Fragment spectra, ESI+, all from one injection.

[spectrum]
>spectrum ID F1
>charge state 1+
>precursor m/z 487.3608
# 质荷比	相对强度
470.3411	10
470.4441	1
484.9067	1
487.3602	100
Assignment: Tentative composition C25H52NaO7+. This scan alone may not settle the call. Retention 6.7 min.

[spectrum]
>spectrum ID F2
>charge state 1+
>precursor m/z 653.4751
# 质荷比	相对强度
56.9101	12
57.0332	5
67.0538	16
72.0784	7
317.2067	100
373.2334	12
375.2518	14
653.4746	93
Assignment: Tentative composition C39H66NaO6+. Retention 6.8 min.
Fragment ions: 57.0332 C3H5O+; 67.0538 C5H7+; 317.2067 C18H30NaO3+; 373.2334 C21H34NaO4+; 653.4746 C39H66NaO6+ precursor

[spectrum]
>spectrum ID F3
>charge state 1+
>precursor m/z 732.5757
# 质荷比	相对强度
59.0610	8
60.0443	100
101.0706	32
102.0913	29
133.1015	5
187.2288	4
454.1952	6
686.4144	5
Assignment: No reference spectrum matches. No confident formula. Small ions: 133.1015 C10H13+, 101.0706 C4H9N2O+, 60.0443 C2H6NO+, 59.0610 C2H7N2+. Retention 6.8 min.

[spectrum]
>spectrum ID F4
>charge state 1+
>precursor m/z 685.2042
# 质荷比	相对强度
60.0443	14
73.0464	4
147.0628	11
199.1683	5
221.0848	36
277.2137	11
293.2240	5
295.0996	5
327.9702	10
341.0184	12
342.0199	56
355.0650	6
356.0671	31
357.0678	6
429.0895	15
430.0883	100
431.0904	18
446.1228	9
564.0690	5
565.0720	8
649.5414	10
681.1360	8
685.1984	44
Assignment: Likely siloxane background ion. This scan alone may not settle the call. (p = 0.93). Retention 6.8 min.

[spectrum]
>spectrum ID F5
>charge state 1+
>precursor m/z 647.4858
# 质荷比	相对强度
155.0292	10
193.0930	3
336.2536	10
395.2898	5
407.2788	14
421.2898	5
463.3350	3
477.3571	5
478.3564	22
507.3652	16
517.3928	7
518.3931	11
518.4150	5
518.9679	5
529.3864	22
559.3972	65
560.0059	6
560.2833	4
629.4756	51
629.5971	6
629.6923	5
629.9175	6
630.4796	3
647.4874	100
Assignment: Likely formula C37H68O7 ([M+Na]+, ion C37H68NaO7+). Another ion of the same compound would help confirm this. (p = 0.72). Retention 6.9 min.
Fragment ions: 407.2788 C24H39O5+; 421.2898 C23H42NaO5+; 463.3350 C26H48NaO5+; 529.3864 C31H54NaO5+; 559.3972 C32H56NaO6+ (C5H12O lost); 629.4756 C37H66NaO6+ (H2O lost); 647.4874 C37H68NaO7+ precursor

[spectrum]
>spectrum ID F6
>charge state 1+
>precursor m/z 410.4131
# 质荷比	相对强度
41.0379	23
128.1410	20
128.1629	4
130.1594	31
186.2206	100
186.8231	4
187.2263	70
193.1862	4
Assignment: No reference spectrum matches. No confident formula. Small ions: 130.1594 C8H20N+, 41.0379 C3H5+. Retention 6.9 min.

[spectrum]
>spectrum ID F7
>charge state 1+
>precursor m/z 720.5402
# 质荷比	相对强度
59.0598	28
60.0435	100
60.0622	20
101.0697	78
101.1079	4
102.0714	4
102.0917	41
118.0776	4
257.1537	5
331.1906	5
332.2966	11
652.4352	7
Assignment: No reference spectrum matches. No confident formula. Small ions: 102.0917 C5H12NO+, 101.0697 C4H9N2O+, 60.0435 C2H6NO+, 59.0598 C2H7N2+. Retention 7.0 min.

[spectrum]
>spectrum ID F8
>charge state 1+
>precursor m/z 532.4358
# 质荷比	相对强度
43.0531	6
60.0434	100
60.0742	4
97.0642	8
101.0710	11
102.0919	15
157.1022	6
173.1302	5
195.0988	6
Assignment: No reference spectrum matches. No confident formula. Small ions: 102.0919 C5H12NO+, 101.0710 C4H9N2O+, 60.0434 C2H6NO+, 43.0531 C3H7+. Retention 7.0 min.

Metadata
Sample origin: Thapsia garganica
Preparation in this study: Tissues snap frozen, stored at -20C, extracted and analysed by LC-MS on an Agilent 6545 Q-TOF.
Dataset: Thapsia Chemical Defense
